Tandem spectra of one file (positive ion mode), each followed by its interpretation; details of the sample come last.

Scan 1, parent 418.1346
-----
{173.129, 999}
{86.097, 719} <C5H12N+>
{178.050, 627} <C9H8NO3+>
{219.134, 556}
{74.060, 438} <C3H8NO+>
{72.081, 430} <C4H10N+>
{201.124, 359}
{238.071, 329} <C11H12NO5+ loss of C6H12O6>
{134.060, 317} <C8H8NO+>
{196.061, 306} <C9H10NO4+>
-----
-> C17H24NO11+; most likely C17H23NO11 as [M+H]+. No structure assigned. Observed at 2.3 min.
Structure candidates for C17H23NO11 [M+H]+, most likely first: CC(=O)NC1C(O)C=C(C(=O)O)OC1C(OC(C)=O)C(COC(C)=O)OC(C)=O, p=10% | not listed, p=90%

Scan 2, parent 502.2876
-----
{86.097, 999} <C5H12N+>
{70.065, 780} <C4H8N+>
{171.113, 494} <C8H15N2O2+>
{199.108, 368} <C9H15N2O3+>
{312.192, 301} <C15H26N3O4+ loss of C7H14N2O4>
{183.149, 294} <C10H19N2O+>
{137.060, 205} <C8H9O2+>
{215.139, 178} <C10H19N2O3+>
{74.060, 173} <C3H8NO+>
{191.103, 158} <C7H15N2O4+>
-----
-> Ion formula probably C22H40N5O8+. Observed at 2.1 min.

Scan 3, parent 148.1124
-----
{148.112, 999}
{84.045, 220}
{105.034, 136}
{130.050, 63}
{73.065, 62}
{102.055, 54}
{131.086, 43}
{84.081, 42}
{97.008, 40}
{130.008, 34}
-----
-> Ion formula probably C10H14N+. This scan alone may not settle the call. Observed at 2.3 min.

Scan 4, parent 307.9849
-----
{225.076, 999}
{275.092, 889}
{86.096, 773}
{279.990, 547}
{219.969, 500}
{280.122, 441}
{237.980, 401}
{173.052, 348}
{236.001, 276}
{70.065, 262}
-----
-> Probably not a sample metabolite as such: iron adduct ion, FeC11H10NO6+. This scan alone may not settle the call. Observed at 2.0 min.

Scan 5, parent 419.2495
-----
{173.129, 999} <C8H17N2O2+>
{219.134, 769} <C9H19N2O4+>
{86.096, 536} <C5H12N+>
{201.124, 376} <C9H17N2O3+>
{74.060, 363} <C3H8NO+>
{98.097, 347} <C6H12N+>
{72.081, 165} <C4H10N+>
{70.065, 165} <C4H8N+>
{84.081, 146} <C5H10N+>
{118.086, 134} <C5H12NO2+>
-----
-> Ion formula probably C18H35N4O7+. Observed at 2.4 min.

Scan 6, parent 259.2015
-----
{259.201, 999} <precursor>
{86.097, 959} <C5H12N+ loss of C8H15NO3>
{168.102, 368}
{185.129, 343} <C9H17N2O2+ loss of C4H10O>
{101.023, 302} <C4H5O3+ loss of C9H22N2>
{100.039, 243} <C4H6NO2+ loss of C9H21NO>
{242.175, 72} <C13H24NO3+ loss of NH3>
{207.102, 66}
{225.112, 65}
{243.123, 65}
-----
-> C13H27N2O3+; most likely C13H26N2O3 as [M+H]+. No structure assigned. Observed at 2.6 min.

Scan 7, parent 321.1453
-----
{285.123, 999} <C16H17N2O3+ loss of 2 H2O>
{258.112, 326} <C15H16NO3+ loss of CH5NO2>
{133.065, 308} <C9H9O+ loss of C7H12N2O4>
{257.128, 217} <C15H17N2O2+ loss of CH2O2 + H2O>
{180.102, 205} <C10H14NO2+ loss of C6H7NO3>
{286.127, 190}
{303.134, 176} <C16H19N2O4+ loss of H2O>
{84.045, 176} <C4H6NO+>
{243.113, 174} <C14H15N2O2+ loss of C2H6O3>
{123.042, 171}
-----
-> Ion formula probably C16H21N2O5+. This scan alone may not settle the call. Observed at 3.0 min.

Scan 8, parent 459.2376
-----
{99.044, 999} <C5H7O2+>
{89.060, 577}
{71.049, 300} <C4H7O+>
{133.086, 236}
{180.102, 167}
{171.117, 156} <C13H15+>
{157.101, 153} <C12H13+>
{139.076, 133} <C8H11O2+>
{199.148, 123} <C15H19+>
{197.133, 122} <C15H17+>
-----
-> Ion formula probably C26H35O7+. Observed at 3.2 min.
